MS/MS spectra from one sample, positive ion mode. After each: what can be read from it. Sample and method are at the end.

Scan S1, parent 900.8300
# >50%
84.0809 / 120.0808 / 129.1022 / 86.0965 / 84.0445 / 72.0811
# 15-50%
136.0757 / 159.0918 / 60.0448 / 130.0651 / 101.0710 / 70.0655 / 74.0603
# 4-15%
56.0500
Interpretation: Low-mass fragments fit 159.0918 C10H11N2+, 136.0757 C8H10NO+, 130.0651 C9H8N+, 129.1022 C6H13N2O+, 120.0808 C8H10N+, 101.0710 C4H9N2O+, 86.0965 C5H12N+, 84.0809 C5H10N+, 84.0445 C4H6NO+, 74.0603 C3H8NO+, 72.0811 C4H10N+, 70.0655 C4H8N+, 60.0448 C2H6NO+, 56.0500 C3H6N+. Possible markers: 159.0918 (tryptophan immonium), 136.0757 (tyrosine immonium), 130.0651 (indole methylene). RT 4.0 min.

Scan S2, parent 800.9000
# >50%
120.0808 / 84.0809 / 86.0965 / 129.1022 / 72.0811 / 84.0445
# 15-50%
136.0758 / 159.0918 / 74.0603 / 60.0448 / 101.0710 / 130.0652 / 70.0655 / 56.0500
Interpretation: Low-mass fragments fit 159.0918 C10H11N2+, 136.0758 C8H10NO+, 130.0652 C9H8N+, 129.1022 C6H13N2O+, 120.0808 C8H10N+, 101.0710 C4H9N2O+, 86.0965 C5H12N+, 84.0809 C5H10N+, 84.0445 C4H6NO+, 74.0603 C3H8NO+, 72.0811 C4H10N+, 70.0655 C4H8N+, 60.0448 C2H6NO+, 56.0500 C3H6N+. Possible markers: 159.0918 (tryptophan immonium), 136.0758 (tyrosine immonium), 130.0652 (indole methylene). RT 4.0 min.

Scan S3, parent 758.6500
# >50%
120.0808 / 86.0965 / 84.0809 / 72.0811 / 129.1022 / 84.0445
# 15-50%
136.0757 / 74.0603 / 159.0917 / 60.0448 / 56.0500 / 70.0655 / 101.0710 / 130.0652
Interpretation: Low-mass fragments fit 159.0917 C10H11N2+, 136.0757 C8H10NO+, 130.0652 C9H8N+, 129.1022 C6H13N2O+, 120.0808 C8H10N+, 101.0710 C4H9N2O+, 86.0965 C5H12N+, 84.0809 C5H10N+, 84.0445 C4H6NO+, 74.0603 C3H8NO+, 72.0811 C4H10N+, 70.0655 C4H8N+, 60.0448 C2H6NO+, 56.0500 C3H6N+. Possible markers: 159.0917 (tryptophan immonium), 136.0757 (tyrosine immonium), 130.0652 (indole methylene). RT 4.0 min.

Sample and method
Organism: Mus musculus
Instrument: Q Exactive
Preparation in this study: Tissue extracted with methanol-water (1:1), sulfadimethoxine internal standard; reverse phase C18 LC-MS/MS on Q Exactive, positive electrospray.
Sample metadata: method: reverse phase C18, positive ESI, Q Exactive; extract: methanol-water (1:1); material: ileum
Project: ABX 3D Mouse Plates 1-16
